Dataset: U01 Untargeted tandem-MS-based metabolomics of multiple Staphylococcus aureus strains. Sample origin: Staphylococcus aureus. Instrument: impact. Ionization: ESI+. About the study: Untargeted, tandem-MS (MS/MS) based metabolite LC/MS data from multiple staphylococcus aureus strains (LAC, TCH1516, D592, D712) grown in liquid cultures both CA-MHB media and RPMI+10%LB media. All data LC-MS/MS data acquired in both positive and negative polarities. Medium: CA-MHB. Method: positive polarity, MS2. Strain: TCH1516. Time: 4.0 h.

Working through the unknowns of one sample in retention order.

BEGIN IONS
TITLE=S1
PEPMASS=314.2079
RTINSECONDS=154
86.0969 4 C5H12N+
95.0845 2
98.0969 15 C6H12N+
110.0699 12 C5H8N3+
112.1114 36 C7H14N+
116.0730 3
120.0813 4
136.0741 3
141.1381 9 C8H17N2+
144.1013 4
155.0822 3
155.1178 100 C8H15N2O+
156.0761 9 C6H10N3O2+
156.1192 12
169.1342 15 C9H17N2O+
170.1363 3
183.1139 3
197.1277 8 C10H17N2O2+
201.1227 72 C9H17N2O3+
202.1257 8
228.1136 2
269.1587 2
END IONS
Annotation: C15H28N3O4+; most likely C15H27N3O4 as [M+H]+. No structure assigned.

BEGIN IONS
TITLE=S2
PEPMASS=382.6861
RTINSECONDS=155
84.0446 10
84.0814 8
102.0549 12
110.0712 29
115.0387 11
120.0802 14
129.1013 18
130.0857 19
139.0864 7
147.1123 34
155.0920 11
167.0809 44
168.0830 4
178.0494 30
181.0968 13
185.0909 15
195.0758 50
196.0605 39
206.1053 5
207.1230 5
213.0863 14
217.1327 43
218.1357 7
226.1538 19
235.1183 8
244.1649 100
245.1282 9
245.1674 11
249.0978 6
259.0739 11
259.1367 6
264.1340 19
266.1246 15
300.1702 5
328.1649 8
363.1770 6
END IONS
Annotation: Low-mass fragments fit 115.0387 C5H7O3+, 102.0549 C4H8NO2+, 84.0814 C5H10N+, 84.0446 C4H6NO+. Formula: undetermined. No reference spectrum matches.

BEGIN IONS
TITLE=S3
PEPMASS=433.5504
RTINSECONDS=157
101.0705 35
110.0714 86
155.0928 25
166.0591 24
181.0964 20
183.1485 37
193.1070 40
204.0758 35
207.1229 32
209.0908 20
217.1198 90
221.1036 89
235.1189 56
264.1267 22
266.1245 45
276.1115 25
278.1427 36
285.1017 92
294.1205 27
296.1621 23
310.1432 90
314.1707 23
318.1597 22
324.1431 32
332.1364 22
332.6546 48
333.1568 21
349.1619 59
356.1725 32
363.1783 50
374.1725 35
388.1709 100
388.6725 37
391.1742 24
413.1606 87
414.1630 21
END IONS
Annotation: Low-mass fragments fit 101.0705 C4H9N2O+. Formula: undetermined. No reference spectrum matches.

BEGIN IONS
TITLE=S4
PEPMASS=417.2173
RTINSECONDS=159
86.0962 4 C5H12N+
104.0539 5 C4H10NS+
110.0733 3
116.0709 2
129.1024 4
143.1204 4
153.1022 97 C8H13N2O+
154.1045 6
156.0767 2
158.0873 2
168.0775 3
169.0641 3
172.1160 12 C9H18NS+
173.0914 7 C7H13N2O3+
173.1245 3
181.0954 4
186.0904 4 C12H12NO+
187.0908 2
189.1227 15 C8H17N2O3+
197.1219 2
201.1060 100 C9H17N2OS+
202.1088 12
203.1013 5 C8H15N2O4+
217.1373 49 C10H21N2OS+
218.1392 6
219.1372 2
226.1211 2
229.1009 33
230.1048 4
245.1325 8 C11H21N2O2S+
282.1516 2
300.1782 2
320.1618 2
342.1840 2
END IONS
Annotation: C18H33N4O5S+; most likely C18H32N4O5S as [M+H]+. No structure assigned. Likely class: Polypeptides.
Chance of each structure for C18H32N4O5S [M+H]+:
CSCCC(NC(=O)C1CCCN1)C(=O)NC(CC(C)C)C(=O)NCC(=O)O (in silico): 12%
something else: 88%

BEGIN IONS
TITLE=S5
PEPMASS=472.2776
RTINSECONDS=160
86.0969 7 C5H12N+
127.0865 23 C6H11N2O+
130.0492 12 C5H8NO3+
143.1184 3
147.0762 39 C5H11N2O3+
148.0786 3
155.0816 58 C7H11N2O2+
156.0829 6
169.1333 100 C9H17N2O+
170.1368 9
171.1125 6 C8H15N2O2+
183.1488 74 C10H19N2O+
184.1524 11
197.1278 37 C10H17N2O2+
198.1322 6
205.1182 11 C8H17N2O4+
211.1432 45 C11H19N2O2+
212.1467 9
226.1545 24 C11H20N3O2+
227.1562 3
254.1499 22 C12H20N3O3+
260.1606 23 C11H22N3O4+
261.1630 5
268.1647 15 C13H22N3O3+
284.1614 4
302.1708 34 C13H24N3O5+
303.1754 5
324.2271 4 C17H30N3O3+
339.2397 20
340.2409 5
357.2134 30 C16H29N4O5+
358.2168 9
359.1927 15 C15H27N4O6+
367.2310 6
470.2962 11
472.2762 4 C21H38N5O7+ (precursor)
END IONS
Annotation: C21H38N5O7+; most likely C21H37N5O7 as [M+H]+. No structure assigned. Likely class: Polypeptides.

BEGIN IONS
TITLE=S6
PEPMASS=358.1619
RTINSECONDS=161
84.0429 17
86.0969 58 C5H12N+
110.0694 34
120.0804 54 C8H10N+
129.1022 46 C6H13N2O+
130.0878 22
132.1006 32 C6H14NO2+
136.0772 42
139.0485 42
141.1033 26 C7H13N2O+
154.1613 14
156.0788 19
156.1042 17
157.0583 14
158.0974 12 C11H12N+
167.0427 12
167.0872 14
175.1154 34
176.1271 12 C8H18NO3+
181.0605 100 C8H9N2O3+
181.0970 27 C9H13N2O2+
182.0628 13
183.1142 21 C9H15N2O2+
183.1496 26 C10H19N2O+
197.1283 30 C10H17N2O2+
201.1228 65 C9H17N2O3+
202.1304 14
209.0558 38 C9H9N2O4+
211.1758 16
212.0895 25
226.1200 51
242.1485 18 C11H20N3O3+
243.1348 38 C11H19N2O4+
245.1515 18
247.1271 20 C10H19N2O5+
271.1747 12
END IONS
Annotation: Tentative composition C15H24N3O7+. This scan alone may not settle the call.

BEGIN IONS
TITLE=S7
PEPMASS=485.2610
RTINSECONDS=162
84.0446 4 C4H6NO+
86.0960 15 C5H12N+
120.0810 11 C8H10N+
129.0670 6 C5H9N2O2+
129.1051 6
132.1017 62 C6H14NO2+
133.1042 3
141.0658 2
147.0756 9 C5H11N2O3+
167.0902 3
169.1336 6 C9H17N2O+
181.0969 5 C9H13N2O2+
183.1482 4 C10H19N2O+
187.1061 4 C8H15N2O3+
189.0844 5
197.1289 100 C10H17N2O2+
198.1311 8
199.1265 3
201.1223 4
209.0943 4
211.1455 3
217.1325 8 C13H17N2O+
225.1233 10 C11H17N2O3+
226.1170 4
227.1123 4
229.1169 3
240.1336 3
243.1342 86 C11H19N2O4+
244.1313 29
244.1717 4
245.1334 4
262.1377 4
266.1165 4
272.1756 2
341.1840 19
351.2031 5
END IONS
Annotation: The ion is C22H37N4O8+. This scan alone may not settle the call.

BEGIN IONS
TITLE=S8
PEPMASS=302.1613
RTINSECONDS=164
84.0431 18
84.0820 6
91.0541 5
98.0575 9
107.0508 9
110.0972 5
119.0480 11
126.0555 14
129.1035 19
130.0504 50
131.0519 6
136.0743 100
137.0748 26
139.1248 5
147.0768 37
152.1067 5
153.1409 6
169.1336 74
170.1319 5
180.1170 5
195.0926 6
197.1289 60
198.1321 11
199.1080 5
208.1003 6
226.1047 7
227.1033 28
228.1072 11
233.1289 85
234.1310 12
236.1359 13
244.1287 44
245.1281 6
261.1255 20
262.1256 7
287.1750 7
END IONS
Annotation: Low-mass fragments fit 129.1035 C6H13N2O+, 91.0541 C7H7+, 84.0820 C5H10N+. Formula: undetermined. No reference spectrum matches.

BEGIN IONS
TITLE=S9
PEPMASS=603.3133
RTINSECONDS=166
136.0757 8 C8H10NO+
147.0763 13 C5H11N2O3+
169.1333 11 C9H17N2O+
197.1287 19 C10H17N2O2+
198.1306 2
227.1038 5
233.1285 7 C13H17N2O2+
244.1294 100 C10H18N3O4+
245.1329 10
261.1238 5 C14H17N2O3+
360.1925 5
407.1933 9
408.1950 2
457.2462 2
504.2475 6
603.3139 25 C29H43N6O8+ (precursor)
END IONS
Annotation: Likely CC(C)C(N)C(=O)N1CCCC1C(=O)NC(Cc1ccc(O)cc1)C(=O)N1CCCC1C(=O)NC(CCC(N)=O)C(=O)O or a close isomer (C29H42N6O8, [M+H]+). Likely class: Polypeptides.
Chance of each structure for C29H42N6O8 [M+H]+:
CC(C)C(N)C(=O)N1CCCC1C(=O)NC(Cc1ccc(O)cc1)C(=O)N1CCCC1C(=O)NC(CCC(N)=O)C(=O)O: 78%
something else: 22%

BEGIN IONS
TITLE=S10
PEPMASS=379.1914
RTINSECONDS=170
86.0970 11 C5H12N+
102.0555 20 C4H8NO2+
110.0722 8 C5H8N3+
120.0669 8
126.0528 8 C4H9NNaO2+
129.1029 9 C6H13N2O+
130.0503 8 C5H8NO3+
136.0398 10 C7H6NO2+
154.0516 7
157.0648 8 C11H9O+
157.0975 100
158.1004 10
167.0819 11
167.1168 10 C9H15N2O+
171.0772 20
183.1106 8 C7H16N2NaO2+
185.0920 65
186.0966 7
195.1130 26
197.1275 12
199.1079 78
200.1107 9
215.1399 10
216.0959 14
217.0811 17
226.1184 8
227.1028 83
228.1081 13
264.1351 17 C13H18N3O3+
282.1446 24
283.1465 8
296.1587 9
323.1710 7
324.1555 24
325.1592 7
340.1847 14
END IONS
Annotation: Tentative composition C16H28N4NaO5+. This ion alone may not settle the call.

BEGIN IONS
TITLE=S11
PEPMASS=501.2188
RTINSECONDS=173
84.0444 13 C4H6NO+
86.0960 9 C5H12N+
102.0543 34 C4H8NO2+
103.0573 2
129.0654 4 C5H9N2O2+
130.0496 26 C5H8NO3+
141.0655 4
148.0603 39 C5H10NO4+
167.0808 5 C8H11N2O2+
195.0770 8 C9H11N2O3+
197.1283 100 C10H17N2O2+
198.1314 11
213.0870 11 C9H13N2O4+
215.1395 2
223.0710 2
225.1227 22 C11H17N2O3+
226.1245 2
241.0818 58 C10H13N2O5+
242.0847 7
243.1318 2
259.0925 58 C10H15N2O6+
260.0957 7
277.1056 4
326.1725 3
354.1654 5 C16H24N3O6+
END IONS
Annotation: C21H33N4O10+; most likely C21H32N4O10 as [M+H]+. No structure assigned. Likely class: Polypeptides.
Chance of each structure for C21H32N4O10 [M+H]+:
CC(C)CC(NC(=O)C1CCC(=O)N1)C(=O)NC(CCC(=O)O)C(=O)NC(CCC(=O)O)C(=O)O (in silico): 8%
CCC(C)C(NC(=O)C1CCC(=O)N1)C(=O)NC(CCC(=O)O)C(=O)NC(CCC(=O)O)C(=O)O (in silico): 7%
something else: 85%

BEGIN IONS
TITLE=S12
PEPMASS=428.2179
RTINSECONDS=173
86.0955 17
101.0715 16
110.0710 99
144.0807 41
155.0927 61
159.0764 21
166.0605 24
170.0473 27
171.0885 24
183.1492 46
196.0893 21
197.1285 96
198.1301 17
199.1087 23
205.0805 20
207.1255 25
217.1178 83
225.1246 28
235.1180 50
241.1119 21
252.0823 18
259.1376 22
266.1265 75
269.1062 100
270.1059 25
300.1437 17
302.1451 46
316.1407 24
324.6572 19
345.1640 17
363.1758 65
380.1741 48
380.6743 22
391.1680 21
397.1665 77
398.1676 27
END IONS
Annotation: Low-mass fragments fit 144.0807 C10H10N+, 101.0715 C4H9N2O+, 86.0955 C5H12N+. Ranked ion formulas (unconfirmed): C23H30N3O5+ 0.38. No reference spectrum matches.

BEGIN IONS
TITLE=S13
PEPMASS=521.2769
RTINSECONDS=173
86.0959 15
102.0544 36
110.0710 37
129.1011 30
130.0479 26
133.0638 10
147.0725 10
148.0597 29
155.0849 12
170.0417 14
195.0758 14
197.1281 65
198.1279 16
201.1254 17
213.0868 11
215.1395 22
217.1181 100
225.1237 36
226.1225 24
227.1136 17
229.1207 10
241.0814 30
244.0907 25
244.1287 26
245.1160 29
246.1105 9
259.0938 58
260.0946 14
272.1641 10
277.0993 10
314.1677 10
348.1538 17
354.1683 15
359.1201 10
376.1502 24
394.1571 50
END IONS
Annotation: Low-mass fragments fit 102.0544 C4H8NO2+, 86.0959 C5H12N+. Formula: undetermined. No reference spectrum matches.

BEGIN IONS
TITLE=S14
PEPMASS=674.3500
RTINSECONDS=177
147.0761 9 C5H11N2O3+
171.1130 2
227.1025 4
233.1286 14 C13H17N2O2+
244.1292 100
245.1322 12
261.1235 8 C14H17N2O3+
268.1655 5 C13H22N3O3+
407.1927 5
504.2452 21
505.2489 6
674.3493 2 C32H48N7O9+ (precursor)
END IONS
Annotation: [M+H]+ of C32H47N7O9; a weak lead is CC(N)C(=O)NC(C(=O)N1CCCC1C(=O)NC(Cc1ccc(O)cc1)C(=O)N1CCCC1C(=O)NC(CCC(N)=O)C(=O)O)C(C)C or something close to it.
Chance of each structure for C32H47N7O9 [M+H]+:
CC(N)C(=O)NC(C(=O)N1CCCC1C(=O)NC(Cc1ccc(O)cc1)C(=O)N1CCCC1C(=O)NC(CCC(N)=O)C(=O)O)C(C)C: 51%
something else: 49%

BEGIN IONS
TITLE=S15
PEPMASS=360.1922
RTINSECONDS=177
98.0595 4
116.0702 35 C5H10NO2+
117.0738 3
120.0802 60 C8H10N+
121.0830 7
126.0532 3
148.0754 3
169.0758 13 C11H9N2+
170.0794 2
215.0826 3
217.1334 100 C13H17N2O+
218.1375 15
245.1288 9 C14H17N2O2+
247.1109 2
263.1391 74 C14H19N2O3+ (loss of C5H7NO)
264.1428 12
360.1922 8 C19H26N3O4+ (precursor)
END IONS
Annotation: [M+H]+ of C19H25N3O4; a weak lead is Pro-Phe-Pro, O=C(NC(Cc1ccccc1)C(=O)N1CCCC1C(=O)O)C1CCCN1 or something close to it. Likely class: Polypeptides.
Chance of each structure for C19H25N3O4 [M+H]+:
Pro-Phe-Pro, O=C(NC(Cc1ccccc1)C(=O)N1CCCC1C(=O)O)C1CCCN1: 57%
Phe-Pro-Pro, NC(Cc1ccccc1)C(=O)N1CCCC1C(=O)N1CCCC1C(=O)O: 8%
something else: 35%
